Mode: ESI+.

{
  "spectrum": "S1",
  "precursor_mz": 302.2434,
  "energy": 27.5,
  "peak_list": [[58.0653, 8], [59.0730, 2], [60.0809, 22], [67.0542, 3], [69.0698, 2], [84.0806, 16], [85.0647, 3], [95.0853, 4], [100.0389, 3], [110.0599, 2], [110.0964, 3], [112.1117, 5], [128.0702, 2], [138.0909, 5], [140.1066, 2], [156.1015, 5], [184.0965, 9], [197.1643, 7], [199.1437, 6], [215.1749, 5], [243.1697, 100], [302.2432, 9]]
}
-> Ion formula probably C15H32N3O3+. (p = 0.75).

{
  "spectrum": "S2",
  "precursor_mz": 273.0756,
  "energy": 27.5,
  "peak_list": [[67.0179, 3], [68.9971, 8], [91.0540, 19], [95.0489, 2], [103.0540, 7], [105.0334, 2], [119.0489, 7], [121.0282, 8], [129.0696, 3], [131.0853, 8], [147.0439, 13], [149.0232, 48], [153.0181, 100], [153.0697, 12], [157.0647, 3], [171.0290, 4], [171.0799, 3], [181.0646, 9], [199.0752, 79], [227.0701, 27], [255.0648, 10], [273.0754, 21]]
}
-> Main product ions: 199.0752 C13H11O2+, 153.0181 C7H5O4+, 149.0232 C8H5O3+. [M+H]+ of C15H12O5; best candidate, uncertain: Pinobanksin, O=C1c2c(O)cc(O)cc2OC(c2ccccc2)C1O. Class: Flavonoids. (p = 0.64).
Ranked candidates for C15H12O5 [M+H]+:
  0.64 Pinobanksin, O=C1c2c(O)cc(O)cc2OC(c2ccccc2)C1O
  0.05 4,6,7-trihydroxy-3-phenyl-3,4-dihydrochromen-2-one, O=C1Oc2cc(O)c(O)cc2C(O)C1c1ccccc1
  0.31 none of these

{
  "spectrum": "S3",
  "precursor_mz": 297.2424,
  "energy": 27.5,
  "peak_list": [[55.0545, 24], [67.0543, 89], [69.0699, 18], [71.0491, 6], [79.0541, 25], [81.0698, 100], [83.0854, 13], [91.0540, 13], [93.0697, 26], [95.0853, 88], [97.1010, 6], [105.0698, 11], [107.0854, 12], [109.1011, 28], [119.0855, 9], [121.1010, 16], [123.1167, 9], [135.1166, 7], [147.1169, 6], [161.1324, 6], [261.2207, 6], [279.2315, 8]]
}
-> Main product ions: 109.1011 C8H13+, 95.0853 C7H11+, 81.0698 C6H9+, 67.0543 C5H7+. Tentatively the lipid FA 18:1;O2 (C18H34O4, [M+H-H2O]+). (p = 0.55).

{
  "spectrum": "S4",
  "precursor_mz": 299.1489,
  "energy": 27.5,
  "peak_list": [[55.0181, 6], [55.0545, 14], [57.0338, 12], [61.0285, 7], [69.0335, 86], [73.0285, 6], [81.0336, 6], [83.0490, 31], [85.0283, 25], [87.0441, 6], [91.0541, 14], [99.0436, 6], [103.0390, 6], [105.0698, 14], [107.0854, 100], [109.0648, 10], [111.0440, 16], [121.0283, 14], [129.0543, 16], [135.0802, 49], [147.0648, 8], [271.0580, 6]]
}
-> Likely formula C15H22O6 ([M+H]+, ion C15H23O6+). (p = 0.86).

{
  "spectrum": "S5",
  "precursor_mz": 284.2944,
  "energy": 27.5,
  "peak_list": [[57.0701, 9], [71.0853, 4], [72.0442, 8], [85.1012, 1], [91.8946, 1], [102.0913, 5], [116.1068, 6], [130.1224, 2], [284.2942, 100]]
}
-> [M+H]+ of C18H37NO; a weak lead is N,N-dimethylhexadecanamide, CCCCCCCCCCCCCCCC(=O)N(C)C or something close to it. Class: Fatty Acyls. (p = 0.62).
Ranked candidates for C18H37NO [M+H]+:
  0.62 N,N-dimethylhexadecanamide, CCCCCCCCCCCCCCCC(=O)N(C)C
  0.38 none of these

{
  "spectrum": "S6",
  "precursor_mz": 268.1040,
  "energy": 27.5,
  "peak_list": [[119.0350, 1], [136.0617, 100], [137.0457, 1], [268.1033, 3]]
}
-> Likely formula C10H13N5O4 ([M+H]+, ion C10H14N5O4+). (p = 0.85).
Ranked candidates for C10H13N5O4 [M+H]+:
  0.15 2-(hydroxymethyl)-5-(2-imino-1H-purin-9-yl)oxolane-3,4-diol, N=c1nc2c(c[nH]1)ncn2C1OC(CO)C(O)C1O
  0.06 Adenosine, Nc1ncnc2c1ncn2C1OC(CO)C(O)C1O
  0.79 none of these

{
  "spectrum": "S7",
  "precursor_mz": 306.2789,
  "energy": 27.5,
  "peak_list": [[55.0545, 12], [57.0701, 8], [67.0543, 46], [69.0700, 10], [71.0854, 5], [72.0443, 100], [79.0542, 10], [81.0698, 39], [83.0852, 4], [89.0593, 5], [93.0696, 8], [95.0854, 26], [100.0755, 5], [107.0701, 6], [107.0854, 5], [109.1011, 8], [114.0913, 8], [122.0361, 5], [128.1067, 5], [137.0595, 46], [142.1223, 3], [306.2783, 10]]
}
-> Assigned ions: 81.0698 C6H9+, 72.0443 C3H6NO+, 67.0543 C5H7+. Probably FA 18:3 amide of dimethylamine, C20H35NO, as [M+H]+. (p = 0.79).

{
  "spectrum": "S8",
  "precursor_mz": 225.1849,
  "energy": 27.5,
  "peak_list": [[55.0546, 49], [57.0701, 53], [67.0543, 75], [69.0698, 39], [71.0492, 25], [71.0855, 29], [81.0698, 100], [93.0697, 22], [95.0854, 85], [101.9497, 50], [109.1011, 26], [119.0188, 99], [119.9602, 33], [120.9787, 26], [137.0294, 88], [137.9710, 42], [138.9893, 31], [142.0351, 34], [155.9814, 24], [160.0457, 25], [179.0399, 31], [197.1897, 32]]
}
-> Assigned ions: 95.0854 C7H11+, 81.0698 C6H9+, 67.0543 C5H7+, 57.0701 C4H9+. Ion formula probably C14H25O2+. (p = 0.86).

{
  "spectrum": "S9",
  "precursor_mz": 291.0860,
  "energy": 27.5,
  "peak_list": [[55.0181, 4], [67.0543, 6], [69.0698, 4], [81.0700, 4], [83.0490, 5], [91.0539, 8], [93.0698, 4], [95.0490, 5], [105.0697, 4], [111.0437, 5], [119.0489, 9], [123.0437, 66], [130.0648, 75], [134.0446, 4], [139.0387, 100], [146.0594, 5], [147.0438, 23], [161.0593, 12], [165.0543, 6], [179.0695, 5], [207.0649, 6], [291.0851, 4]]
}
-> Likely epicatechin, Oc1cc(O)c2c(c1)OC(c1ccc(O)c(O)c1)C(O)C2 (C15H14O6, [M+H]+). Class: Flavonoids. (p = 0.78).
Ranked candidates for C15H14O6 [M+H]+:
  0.78 epicatechin, Oc1cc(O)c2c(c1)OC(c1ccc(O)c(O)c1)C(O)C2
  0.22 none of these

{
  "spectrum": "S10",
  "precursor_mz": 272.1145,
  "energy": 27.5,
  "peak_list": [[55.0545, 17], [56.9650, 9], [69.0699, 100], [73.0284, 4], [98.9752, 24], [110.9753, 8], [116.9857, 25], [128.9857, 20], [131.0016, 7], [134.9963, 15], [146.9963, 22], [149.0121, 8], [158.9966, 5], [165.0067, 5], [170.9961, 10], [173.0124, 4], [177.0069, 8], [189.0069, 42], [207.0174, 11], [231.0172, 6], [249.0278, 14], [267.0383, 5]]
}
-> Small ions: 69.0699 C5H9+, 55.0545 C4H7+.

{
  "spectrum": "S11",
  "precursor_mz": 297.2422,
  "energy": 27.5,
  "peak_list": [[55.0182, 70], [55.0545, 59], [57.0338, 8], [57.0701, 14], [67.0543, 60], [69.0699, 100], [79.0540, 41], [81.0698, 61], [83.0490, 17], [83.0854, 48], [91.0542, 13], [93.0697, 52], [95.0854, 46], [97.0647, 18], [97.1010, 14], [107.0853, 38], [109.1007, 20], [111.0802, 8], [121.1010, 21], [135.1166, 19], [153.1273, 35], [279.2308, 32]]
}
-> Tentatively the lipid FA 18:2;O (C18H32O3, [M+H]+). (p = 0.66).

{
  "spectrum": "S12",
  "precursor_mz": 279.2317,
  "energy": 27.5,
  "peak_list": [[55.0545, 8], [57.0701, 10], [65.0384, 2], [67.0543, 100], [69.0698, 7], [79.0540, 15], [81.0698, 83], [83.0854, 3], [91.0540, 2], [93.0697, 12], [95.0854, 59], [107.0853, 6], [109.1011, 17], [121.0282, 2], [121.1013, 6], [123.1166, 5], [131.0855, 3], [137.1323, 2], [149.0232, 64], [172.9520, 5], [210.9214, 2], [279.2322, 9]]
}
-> Peaks explained: 95.0854 C7H11+, 81.0698 C6H9+, 67.0543 C5H7+. Tentatively the lipid FA 18:2;O (C18H32O3, [M+H-H2O]+). (p = 0.55).

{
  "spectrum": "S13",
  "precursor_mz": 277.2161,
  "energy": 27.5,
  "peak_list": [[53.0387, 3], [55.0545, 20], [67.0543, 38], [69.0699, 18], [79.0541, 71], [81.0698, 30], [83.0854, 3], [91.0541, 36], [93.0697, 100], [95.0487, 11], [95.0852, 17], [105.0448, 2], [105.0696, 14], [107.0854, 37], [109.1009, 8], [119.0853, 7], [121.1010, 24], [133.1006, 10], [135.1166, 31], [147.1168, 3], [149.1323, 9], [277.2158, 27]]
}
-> Probably FA 18:3;O, C18H30O3, as [M+H-H2O]+. (p = 0.72).

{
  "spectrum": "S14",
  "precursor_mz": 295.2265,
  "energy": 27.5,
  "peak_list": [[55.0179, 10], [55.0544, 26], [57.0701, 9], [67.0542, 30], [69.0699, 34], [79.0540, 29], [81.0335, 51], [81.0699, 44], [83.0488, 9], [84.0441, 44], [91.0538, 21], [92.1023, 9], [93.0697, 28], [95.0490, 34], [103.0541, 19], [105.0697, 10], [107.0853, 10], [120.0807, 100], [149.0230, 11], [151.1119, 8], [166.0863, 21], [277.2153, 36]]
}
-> Losses from the precursor: H2O to 277.2153. Small ions: 95.0490 C6H7O+, 93.0697 C7H9+, 84.0441 C4H6NO+, 81.0699 C6H9+, 81.0335 C5H5O+, 79.0540 C6H7+, 69.0699 C5H9+, 67.0542 C5H7+. Possible markers: 84.0441 (glutamate or glutamine fragment).

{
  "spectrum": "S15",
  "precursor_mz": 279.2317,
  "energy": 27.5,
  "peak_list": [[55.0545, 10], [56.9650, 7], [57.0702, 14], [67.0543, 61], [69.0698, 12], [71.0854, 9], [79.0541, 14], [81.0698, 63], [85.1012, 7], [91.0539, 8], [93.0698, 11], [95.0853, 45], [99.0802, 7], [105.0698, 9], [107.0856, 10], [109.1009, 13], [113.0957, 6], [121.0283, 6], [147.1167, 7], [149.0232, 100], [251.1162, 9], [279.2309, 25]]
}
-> Fragments: 95.0853 C7H11+, 81.0698 C6H9+, 67.0543 C5H7+. Ion formula C18H31O2+; adduct and structure open. Class: Fatty Acyls. (p = 1.00).

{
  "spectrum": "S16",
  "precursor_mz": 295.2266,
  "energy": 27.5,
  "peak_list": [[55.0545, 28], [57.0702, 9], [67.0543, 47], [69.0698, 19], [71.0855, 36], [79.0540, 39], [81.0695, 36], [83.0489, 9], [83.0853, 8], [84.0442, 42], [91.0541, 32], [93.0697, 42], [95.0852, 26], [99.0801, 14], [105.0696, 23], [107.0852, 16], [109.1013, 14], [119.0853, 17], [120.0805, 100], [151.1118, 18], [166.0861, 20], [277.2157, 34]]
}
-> Losses from the precursor: H2O to 277.2157. Small ions: 93.0697 C7H9+, 91.0541 C7H7+, 84.0442 C4H6NO+, 81.0695 C6H9+, 79.0540 C6H7+, 71.0855 C5H11+, 67.0543 C5H7+, 55.0545 C4H7+. Possible markers: 91.0541 (benzyl or tropylium), 84.0442 (glutamate or glutamine fragment).

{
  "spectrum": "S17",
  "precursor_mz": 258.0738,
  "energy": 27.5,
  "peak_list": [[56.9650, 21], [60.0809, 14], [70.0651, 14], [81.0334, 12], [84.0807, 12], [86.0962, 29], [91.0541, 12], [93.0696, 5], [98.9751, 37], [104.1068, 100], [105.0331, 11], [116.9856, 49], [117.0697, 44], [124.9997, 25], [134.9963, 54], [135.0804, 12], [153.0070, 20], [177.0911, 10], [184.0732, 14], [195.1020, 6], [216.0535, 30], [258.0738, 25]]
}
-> Losses from the precursor: C2H2O3 to 184.0732. Small ions: 117.0697 C9H9+, 104.1068 C5H14NO+, 91.0541 C7H7+, 86.0962 C5H12N+, 84.0807 C5H10N+, 81.0334 C5H5O+, 70.0651 C4H8N+, 60.0809 C3H10N+. Possible markers: 104.1068 (choline).

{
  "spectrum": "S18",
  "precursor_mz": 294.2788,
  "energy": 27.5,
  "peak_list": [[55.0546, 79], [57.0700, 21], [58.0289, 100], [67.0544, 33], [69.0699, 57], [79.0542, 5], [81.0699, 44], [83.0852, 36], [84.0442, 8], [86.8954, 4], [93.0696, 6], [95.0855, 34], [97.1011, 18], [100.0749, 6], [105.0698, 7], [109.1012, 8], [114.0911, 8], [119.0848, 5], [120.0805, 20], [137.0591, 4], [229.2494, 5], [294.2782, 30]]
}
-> Tentatively the lipid FA 18:2 amide of methylamine (C19H35NO, [M+H]+). (p = 0.70).

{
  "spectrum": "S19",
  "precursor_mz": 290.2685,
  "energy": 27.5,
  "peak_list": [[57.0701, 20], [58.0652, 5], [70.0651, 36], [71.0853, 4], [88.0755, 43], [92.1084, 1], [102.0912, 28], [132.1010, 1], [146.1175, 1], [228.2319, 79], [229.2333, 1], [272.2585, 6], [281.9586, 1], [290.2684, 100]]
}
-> [M+H]+ of C16H35NO3; a weak lead is 2-[decyl-[2-(2-hydroxyethoxy)ethyl]amino]ethanol, CCCCCCCCCCN(CCO)CCOCCO or something close to it. Class: Organonitrogen compounds. (p = 0.69).
Ranked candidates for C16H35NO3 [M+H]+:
  0.69 2-[decyl-[2-(2-hydroxyethoxy)ethyl]amino]ethanol, CCCCCCCCCCN(CCO)CCOCCO
  0.31 none of these

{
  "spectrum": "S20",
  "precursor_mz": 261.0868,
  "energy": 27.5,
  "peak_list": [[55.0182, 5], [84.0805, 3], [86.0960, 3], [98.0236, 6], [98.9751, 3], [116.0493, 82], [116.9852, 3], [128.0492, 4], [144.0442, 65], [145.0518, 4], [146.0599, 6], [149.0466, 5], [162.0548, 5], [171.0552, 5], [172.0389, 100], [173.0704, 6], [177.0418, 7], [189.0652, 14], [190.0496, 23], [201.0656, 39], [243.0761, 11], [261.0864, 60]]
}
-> Fragments: 201.0656 C11H9N2O2+, 172.0389 C10H6NO2+, 144.0442 C9H6NO+, 116.0493 C8H6N+. [M+H]+ of C13H12N2O4; a weak lead is 3-[(2-oxo-1H-quinoline-4-carbonyl)amino]propanoic acid, O=C(O)CCNC(=O)c1cc(=O)[nH]c2ccccc12 or something close to it. Class: Quinolines and derivatives. (p = 0.52).
Ranked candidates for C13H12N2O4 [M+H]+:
  0.41 3-[(2-oxo-1H-quinoline-4-carbonyl)amino]propanoic acid, O=C(O)CCNC(=O)c1cc(=O)[nH]c2ccccc12
  0.59 none of these

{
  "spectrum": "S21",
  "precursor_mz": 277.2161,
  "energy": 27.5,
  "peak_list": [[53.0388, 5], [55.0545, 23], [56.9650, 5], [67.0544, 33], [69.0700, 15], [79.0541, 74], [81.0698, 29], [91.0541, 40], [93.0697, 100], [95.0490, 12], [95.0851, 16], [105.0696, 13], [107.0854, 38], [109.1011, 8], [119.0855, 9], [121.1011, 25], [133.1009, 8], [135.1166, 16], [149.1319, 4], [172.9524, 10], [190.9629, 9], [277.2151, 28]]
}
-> Assigned ions: 107.0854 C8H11+, 93.0697 C7H9+, 91.0541 C7H7+, 81.0698 C6H9+, 79.0541 C6H7+, 67.0544 C5H7+. Probably FA 18:3;O, C18H30O3, as [M+H-H2O]+. (p = 0.70).

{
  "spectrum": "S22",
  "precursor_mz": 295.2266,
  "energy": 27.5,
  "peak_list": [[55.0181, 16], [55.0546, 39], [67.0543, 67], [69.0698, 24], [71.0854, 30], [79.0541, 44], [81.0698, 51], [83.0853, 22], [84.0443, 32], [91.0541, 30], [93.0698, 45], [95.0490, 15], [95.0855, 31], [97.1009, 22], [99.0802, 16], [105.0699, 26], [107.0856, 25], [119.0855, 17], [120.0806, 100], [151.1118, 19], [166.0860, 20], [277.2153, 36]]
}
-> Losses from the precursor: H2O to 277.2153. Small ions: 95.0855 C7H11+, 93.0698 C7H9+, 91.0541 C7H7+, 84.0443 C4H6NO+, 81.0698 C6H9+, 79.0541 C6H7+, 67.0543 C5H7+, 55.0546 C4H7+. Possible markers: 91.0541 (benzyl or tropylium), 84.0443 (glutamate or glutamine fragment).

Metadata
Study organism: Glycine max
MS platform: Q Exactive
Title: Reference metabolome of Glycine max, several tissues, redundant spectra removed
